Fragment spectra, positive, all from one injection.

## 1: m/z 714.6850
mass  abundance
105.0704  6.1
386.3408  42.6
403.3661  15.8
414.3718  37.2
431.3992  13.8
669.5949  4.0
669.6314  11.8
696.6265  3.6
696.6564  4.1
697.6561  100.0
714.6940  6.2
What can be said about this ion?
C46H88N3O2+; most likely C46H84N2O2 as [M+NH4]+. No structure assigned. It comes off at 13.1 min.
Fragment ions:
  105.0704 C8H9+
  386.3408 C26H44NO+
  403.3661 C26H47N2O+
  414.3718 C28H48NO+
  431.3992 C28H51N2O+
  669.6314 C44H81N2O2+ (C2H7N lost)
  697.6561 C46H85N2O2+ (NH3 lost)
  714.6940 C46H88N3O2+ (precursor)
Possible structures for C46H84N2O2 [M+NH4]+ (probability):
  CCCCCCCCCCCCCCCCCCCC(=O)NCc1cccc(CNC(=O)CCCCCCCCCCCCCCCCC)c1 (in silico) (0.16)
  not listed (0.84)

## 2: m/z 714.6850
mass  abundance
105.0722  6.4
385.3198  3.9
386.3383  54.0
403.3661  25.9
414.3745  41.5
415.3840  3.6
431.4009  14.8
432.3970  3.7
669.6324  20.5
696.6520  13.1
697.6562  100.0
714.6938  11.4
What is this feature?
C46H88N3O2+; most likely C46H84N2O2 as [M+NH4]+. No structure assigned. It comes off at 13.2 min.
Fragment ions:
  403.3661 C26H47N2O+
  414.3745 C28H48NO+
  431.4009 C28H51N2O+
  669.6324 C44H81N2O2+ (C2H7N lost)
  697.6562 C46H85N2O2+ (NH3 lost)
  714.6938 C46H88N3O2+ (precursor)
Possible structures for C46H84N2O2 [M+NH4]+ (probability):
  CCCCCCCCCCCCCCCCCCCC(=O)NCc1cccc(CNC(=O)CCCCCCCCCCCCCCCCC)c1 (in silico) (0.16)
  not listed (0.84)

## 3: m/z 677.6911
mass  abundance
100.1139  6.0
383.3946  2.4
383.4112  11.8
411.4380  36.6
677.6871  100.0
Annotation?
Ion formula C44H89N2O2+; adduct and structure open. This scan alone may not settle the call. It comes off at 13.2 min.

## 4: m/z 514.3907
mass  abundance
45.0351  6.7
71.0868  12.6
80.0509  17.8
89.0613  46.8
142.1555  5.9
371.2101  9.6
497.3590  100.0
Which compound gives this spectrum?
Fragments with one fitting formula: 80.0509 C5H6N+, 71.0868 C5H11+. It comes off at 13.5 min.

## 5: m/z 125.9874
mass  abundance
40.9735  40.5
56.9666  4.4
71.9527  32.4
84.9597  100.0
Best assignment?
Reads as inorganic or metal-containing ion. It comes off at 14.1 min.

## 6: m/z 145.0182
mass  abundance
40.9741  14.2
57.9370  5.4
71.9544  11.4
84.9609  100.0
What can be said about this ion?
Reads as inorganic or metal-containing ion. It comes off at 14.1 min.

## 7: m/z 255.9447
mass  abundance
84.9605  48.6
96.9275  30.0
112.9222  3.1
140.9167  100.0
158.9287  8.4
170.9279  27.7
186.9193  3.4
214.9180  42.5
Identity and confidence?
Reads as inorganic or metal-containing ion. It comes off at 14.1 min.

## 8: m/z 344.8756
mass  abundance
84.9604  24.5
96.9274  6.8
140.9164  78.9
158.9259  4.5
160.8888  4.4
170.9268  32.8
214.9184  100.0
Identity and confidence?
Reads as inorganic or metal-containing ion. It comes off at 14.1 min.

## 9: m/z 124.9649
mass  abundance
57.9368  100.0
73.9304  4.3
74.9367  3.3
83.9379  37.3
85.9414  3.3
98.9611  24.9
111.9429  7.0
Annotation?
Reads as inorganic or metal-containing ion. It comes off at 14.1 min.

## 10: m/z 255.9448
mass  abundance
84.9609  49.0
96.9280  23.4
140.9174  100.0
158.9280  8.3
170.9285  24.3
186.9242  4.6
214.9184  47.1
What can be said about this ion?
Reads as inorganic or metal-containing ion. It comes off at 14.1 min.

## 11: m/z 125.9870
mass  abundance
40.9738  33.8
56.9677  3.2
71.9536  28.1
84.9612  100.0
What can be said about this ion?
Reads as inorganic or metal-containing ion. This scan alone may not settle the call. It comes off at 14.2 min.

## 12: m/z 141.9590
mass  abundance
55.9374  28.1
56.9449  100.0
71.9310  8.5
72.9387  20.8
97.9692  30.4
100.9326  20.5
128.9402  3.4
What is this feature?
Reads as inorganic or metal-containing ion. It comes off at 14.2 min.

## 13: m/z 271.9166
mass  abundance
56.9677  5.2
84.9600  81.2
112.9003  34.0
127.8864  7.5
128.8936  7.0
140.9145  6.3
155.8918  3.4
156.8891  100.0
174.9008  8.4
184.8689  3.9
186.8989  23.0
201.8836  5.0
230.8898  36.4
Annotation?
Reads as inorganic or metal-containing ion. It comes off at 14.2 min.

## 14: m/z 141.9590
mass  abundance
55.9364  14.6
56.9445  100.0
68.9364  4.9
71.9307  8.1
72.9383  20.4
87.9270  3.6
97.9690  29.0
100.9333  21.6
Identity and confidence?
Reads as inorganic or metal-containing ion. It comes off at 14.2 min.

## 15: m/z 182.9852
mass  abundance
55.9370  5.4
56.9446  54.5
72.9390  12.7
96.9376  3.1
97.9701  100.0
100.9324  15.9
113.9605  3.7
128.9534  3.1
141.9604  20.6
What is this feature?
Likely iron adduct ion: FeC5H7N2O2+. It comes off at 14.2 min.

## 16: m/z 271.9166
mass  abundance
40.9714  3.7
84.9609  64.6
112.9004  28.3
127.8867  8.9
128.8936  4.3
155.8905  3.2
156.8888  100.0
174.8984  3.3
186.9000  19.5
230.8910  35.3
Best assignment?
Reads as inorganic or metal-containing ion. It comes off at 14.2 min.

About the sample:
Source given for the study: unidentified soil organisms
Mass spectrometer: TripleTOF 5600
Method: positive mode, TripleTOF 5600
Material: soil
Title: Nitrogen deposition soil samples
